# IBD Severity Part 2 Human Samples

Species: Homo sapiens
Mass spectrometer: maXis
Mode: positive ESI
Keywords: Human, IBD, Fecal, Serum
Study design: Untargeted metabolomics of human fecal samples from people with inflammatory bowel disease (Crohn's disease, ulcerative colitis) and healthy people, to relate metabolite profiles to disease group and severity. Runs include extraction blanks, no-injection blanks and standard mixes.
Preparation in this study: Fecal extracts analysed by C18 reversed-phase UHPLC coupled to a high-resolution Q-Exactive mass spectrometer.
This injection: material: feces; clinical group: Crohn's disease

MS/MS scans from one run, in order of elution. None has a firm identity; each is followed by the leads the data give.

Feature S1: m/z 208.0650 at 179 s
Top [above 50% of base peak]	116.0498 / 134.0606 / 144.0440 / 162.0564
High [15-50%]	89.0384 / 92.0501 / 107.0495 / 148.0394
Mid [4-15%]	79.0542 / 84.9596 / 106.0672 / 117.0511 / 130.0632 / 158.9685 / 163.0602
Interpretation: Precursor loses CH2O2 to 162.0564. Likely formula C7H13NO4S ([M+H]+, ion C7H14NO4S+).

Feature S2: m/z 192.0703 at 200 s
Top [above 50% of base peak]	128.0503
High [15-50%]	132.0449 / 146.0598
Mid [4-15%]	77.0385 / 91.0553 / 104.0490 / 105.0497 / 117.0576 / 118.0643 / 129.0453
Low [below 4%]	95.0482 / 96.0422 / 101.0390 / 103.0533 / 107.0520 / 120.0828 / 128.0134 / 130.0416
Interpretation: Reads as calcium adduct ion (CaC7H12N4+).

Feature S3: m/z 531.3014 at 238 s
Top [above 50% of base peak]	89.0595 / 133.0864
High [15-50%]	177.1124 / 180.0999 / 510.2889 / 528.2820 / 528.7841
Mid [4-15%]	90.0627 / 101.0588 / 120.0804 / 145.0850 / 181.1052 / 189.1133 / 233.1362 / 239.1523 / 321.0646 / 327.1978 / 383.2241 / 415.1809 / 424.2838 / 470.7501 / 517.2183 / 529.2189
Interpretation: Best ion formula, uncertain: C23H47O13+.
Possible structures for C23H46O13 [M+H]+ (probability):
O=C(O)CCOCCOCCOCCOCCOCCOCCOCCOCCOCCOCCO, p=30%
COC(=O)COCCOCCOCCOCCOCCOCCOCCOCCOCCOCCO, p=7%
CC(OCCOCCOCCOCCOCCOCCOCCOCCOCCOCCO)C(=O)O, p=5%
something else, p=58%

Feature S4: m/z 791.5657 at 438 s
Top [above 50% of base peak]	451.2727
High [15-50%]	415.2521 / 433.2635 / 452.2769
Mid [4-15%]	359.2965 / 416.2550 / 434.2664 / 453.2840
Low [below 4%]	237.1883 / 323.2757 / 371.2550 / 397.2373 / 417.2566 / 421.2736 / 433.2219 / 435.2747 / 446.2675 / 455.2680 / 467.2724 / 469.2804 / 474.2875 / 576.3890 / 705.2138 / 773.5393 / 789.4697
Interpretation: Best ion formula, uncertain: C48H80KO6+. Another ion of the same compound would help confirm this. Some main peaks are unassigned, so the spectrum may be mixed.

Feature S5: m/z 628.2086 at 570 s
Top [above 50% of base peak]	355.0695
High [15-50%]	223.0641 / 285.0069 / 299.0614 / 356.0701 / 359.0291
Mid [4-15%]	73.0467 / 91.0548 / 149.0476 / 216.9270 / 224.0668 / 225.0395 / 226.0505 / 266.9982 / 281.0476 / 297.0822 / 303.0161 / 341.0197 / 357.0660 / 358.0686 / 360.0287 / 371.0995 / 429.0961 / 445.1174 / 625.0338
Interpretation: Reads as siloxane background ion. A better scan would help confirm this.

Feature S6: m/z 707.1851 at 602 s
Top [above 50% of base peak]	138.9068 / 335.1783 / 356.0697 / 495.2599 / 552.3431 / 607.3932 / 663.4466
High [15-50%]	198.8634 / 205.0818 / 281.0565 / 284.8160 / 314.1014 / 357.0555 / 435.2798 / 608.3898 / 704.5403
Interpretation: Best ion formula, uncertain: C30H36NaO18+. Another ion of the same compound would help confirm this.

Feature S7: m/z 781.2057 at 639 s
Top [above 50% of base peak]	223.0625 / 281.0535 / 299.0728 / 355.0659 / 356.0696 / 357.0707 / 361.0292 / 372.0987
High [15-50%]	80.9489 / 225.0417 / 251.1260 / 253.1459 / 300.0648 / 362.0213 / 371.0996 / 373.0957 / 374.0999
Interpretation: Reads as siloxane background ion. A better scan would help confirm this.

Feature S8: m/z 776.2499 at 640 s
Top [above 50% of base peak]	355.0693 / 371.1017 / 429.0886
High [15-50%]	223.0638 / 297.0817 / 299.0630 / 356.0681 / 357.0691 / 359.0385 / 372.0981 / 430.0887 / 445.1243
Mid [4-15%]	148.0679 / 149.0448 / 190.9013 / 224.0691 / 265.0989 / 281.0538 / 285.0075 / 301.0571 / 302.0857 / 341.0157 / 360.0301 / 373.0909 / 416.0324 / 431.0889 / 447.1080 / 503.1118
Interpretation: Reads as siloxane background ion.

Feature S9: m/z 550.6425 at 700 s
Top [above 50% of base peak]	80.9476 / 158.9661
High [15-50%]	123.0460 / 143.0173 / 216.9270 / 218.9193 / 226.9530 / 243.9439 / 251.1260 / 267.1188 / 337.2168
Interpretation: Reads as inorganic or metal-containing ion. A better scan would help confirm this.

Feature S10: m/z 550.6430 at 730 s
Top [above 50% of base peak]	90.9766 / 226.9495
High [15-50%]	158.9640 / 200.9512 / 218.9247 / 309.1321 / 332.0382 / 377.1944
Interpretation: Reads as inorganic or metal-containing ion. A better scan would help confirm this.

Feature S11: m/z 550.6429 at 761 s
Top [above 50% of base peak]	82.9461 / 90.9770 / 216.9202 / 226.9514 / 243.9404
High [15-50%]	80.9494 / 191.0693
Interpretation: Reads as inorganic or metal-containing ion. A better scan would help confirm this.

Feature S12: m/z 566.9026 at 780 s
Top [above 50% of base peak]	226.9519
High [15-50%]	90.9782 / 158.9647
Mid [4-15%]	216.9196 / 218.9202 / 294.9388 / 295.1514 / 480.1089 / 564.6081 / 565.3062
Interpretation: Reads as inorganic or metal-containing ion.

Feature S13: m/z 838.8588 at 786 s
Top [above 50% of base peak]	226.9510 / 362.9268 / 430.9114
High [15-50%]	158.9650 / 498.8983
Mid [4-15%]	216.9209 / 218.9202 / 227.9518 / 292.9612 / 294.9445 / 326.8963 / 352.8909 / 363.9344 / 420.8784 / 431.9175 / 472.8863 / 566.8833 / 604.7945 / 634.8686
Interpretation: Reads as salt cluster ion (C12H8O20F6Na11+).

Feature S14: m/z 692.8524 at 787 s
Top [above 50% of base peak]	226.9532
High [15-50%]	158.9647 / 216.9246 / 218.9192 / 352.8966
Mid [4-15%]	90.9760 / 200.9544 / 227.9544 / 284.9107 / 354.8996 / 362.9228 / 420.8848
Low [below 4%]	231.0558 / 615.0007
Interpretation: Reads as inorganic or metal-containing ion.

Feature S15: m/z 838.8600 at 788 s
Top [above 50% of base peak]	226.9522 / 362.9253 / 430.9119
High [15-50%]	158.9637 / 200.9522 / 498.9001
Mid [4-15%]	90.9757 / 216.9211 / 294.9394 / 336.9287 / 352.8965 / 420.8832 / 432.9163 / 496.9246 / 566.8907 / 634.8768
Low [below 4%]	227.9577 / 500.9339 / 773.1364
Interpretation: Reads as salt cluster ion (C12H8O20F6Na11+).

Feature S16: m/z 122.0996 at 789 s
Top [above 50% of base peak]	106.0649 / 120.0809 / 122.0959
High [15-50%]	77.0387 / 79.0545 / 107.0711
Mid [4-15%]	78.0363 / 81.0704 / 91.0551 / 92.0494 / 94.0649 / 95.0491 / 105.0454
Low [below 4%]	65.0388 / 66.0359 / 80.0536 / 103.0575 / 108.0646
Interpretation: Likely formula C8H11N ([M+H]+, ion C8H12N+).
Possible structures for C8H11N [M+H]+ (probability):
2,4,6-Trimethylpyridine, Cc1cc(C)nc(C)c1, p=25%
2,4-Dimethylaniline, Cc1ccc(N)c(C)c1, p=7%
N,N-Dimethylaniline, CN(C)c1ccccc1, p=4%
something else, p=64%

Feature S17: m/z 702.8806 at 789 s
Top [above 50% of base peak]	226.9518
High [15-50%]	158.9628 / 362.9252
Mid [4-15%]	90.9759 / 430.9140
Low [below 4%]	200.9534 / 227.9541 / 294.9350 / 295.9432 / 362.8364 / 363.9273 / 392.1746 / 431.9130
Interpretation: Reads as salt cluster ion (C10O10F15Na6+).

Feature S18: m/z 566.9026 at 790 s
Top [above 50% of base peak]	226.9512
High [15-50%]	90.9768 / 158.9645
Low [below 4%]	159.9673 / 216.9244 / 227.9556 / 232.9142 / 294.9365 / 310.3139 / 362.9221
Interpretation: Reads as inorganic or metal-containing ion.

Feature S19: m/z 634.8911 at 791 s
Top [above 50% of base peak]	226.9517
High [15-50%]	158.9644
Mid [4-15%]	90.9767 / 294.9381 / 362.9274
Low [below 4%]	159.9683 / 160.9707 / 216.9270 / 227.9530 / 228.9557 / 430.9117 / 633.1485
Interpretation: Reads as inorganic or metal-containing ion.
